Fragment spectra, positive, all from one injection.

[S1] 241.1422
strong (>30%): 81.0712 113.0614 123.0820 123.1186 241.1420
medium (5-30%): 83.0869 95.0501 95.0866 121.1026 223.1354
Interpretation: Unassigned. Retention time: 198 s.

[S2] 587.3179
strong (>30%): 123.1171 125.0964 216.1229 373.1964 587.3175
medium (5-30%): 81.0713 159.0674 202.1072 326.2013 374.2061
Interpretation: By mass alone: 125.0964 C8H13O+, 123.1171 C9H15+. Retention time: 213 s.

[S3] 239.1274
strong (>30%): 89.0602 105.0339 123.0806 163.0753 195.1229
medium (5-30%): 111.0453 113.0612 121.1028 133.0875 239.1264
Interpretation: Best ion formula, uncertain: C13H19O4+. Retention time: 185 s.
Peak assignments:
  89.0602 C4H9O2+
  105.0339 C7H5O+
  111.0453 C6H7O2+
  123.0806 C8H11O+
  163.0753 C10H11O2+ loss of C3H8O2
  239.1264 precursor

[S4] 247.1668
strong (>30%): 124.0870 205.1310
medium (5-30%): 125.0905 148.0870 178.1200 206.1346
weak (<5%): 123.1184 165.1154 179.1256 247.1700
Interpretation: Best ion formula, uncertain: C12H19N6+. The call may need more than this one scan. Retention time: 179 s.
Peak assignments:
  124.0870 C6H10N3+
  148.0870 C8H10N3+ loss of C4H9N3
  247.1700 precursor

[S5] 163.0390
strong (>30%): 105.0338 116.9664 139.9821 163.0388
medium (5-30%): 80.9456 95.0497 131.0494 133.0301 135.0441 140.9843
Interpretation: Best ion formula, uncertain: C9H7O3+. Retention time: 210 s.

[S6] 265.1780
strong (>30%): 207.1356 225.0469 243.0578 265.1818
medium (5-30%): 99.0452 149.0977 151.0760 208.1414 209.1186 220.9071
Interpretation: No annotation. Retention time: 221 s.

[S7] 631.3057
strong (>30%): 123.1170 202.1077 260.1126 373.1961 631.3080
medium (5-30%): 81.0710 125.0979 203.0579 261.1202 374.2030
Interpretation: By mass alone: 123.1170 C9H15+. Retention time: 197 s.

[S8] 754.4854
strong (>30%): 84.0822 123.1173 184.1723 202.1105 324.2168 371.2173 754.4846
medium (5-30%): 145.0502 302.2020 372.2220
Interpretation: By mass alone: 145.0502 C6H9O4+, 123.1173 C9H15+. Retention time: 218 s.

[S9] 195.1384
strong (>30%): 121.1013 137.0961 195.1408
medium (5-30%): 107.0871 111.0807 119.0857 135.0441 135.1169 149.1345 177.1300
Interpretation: Precursor loses CH2O2 to 149.1345, C2H4O2 to 135.1169. By mass alone: 135.1169 C10H15+, 121.1013 C9H13+, 119.0857 C9H11+, 111.0807 C7H11O+. Retention time: 204 s.

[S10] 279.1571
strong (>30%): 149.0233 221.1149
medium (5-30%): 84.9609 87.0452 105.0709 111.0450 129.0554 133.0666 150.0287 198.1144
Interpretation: By mass alone: 129.0554 C6H9O3+, 111.0450 C6H7O2+. Retention time: 184 s.

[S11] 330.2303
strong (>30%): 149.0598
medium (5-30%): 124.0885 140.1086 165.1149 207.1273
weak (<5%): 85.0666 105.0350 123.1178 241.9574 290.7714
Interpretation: Formula candidates: C16H33N3O2P+ (46% of fragment height). Retention time: 201 s.

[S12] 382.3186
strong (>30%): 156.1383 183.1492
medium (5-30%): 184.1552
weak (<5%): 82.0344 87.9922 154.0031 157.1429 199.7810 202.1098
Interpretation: Best ion formula, uncertain: C20H40N5O2+. Another ion of the same compound would help confirm this. Retention time: 177 s.
Peak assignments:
  156.1383 C9H18NO+
  183.1492 C10H19N2O+

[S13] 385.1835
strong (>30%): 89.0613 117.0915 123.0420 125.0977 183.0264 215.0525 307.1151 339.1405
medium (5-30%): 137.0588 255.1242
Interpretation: By mass alone: 117.0915 C6H13O2+. Retention time: 196 s.

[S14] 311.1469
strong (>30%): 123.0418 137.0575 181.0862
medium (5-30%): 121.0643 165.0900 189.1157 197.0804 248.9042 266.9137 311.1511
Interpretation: Best ion formula, uncertain: C14H24NaO6+. Another ion of the same compound would help confirm this. Retention time: 204 s.
Peak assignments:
  121.0643 C8H9O+
  123.0418 C5H8NaO2+
  137.0575 C6H10NaO2+
  165.0900 C8H14NaO2+
  181.0862 C10H13O3+
  197.0804 C10H13O4+
  311.1511 precursor

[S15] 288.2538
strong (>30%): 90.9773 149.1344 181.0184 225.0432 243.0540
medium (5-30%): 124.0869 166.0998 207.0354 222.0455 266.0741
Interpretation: Best ion formula, uncertain: C16H34NO3+. The call may need more than this one scan. Much of the strong signal is not assigned to this ion. Retention time: 220 s.

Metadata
Source given for the study: Bike
Instrument: Q Exactive
Preparation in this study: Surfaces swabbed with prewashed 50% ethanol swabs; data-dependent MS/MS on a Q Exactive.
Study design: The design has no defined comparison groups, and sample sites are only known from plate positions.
Extract: 50% ethanol swab
Material: swab of bike, helmet or lock surface
Setting: bike and helmet surfaces
Title: Wide MS Course Human Habitat Group 1
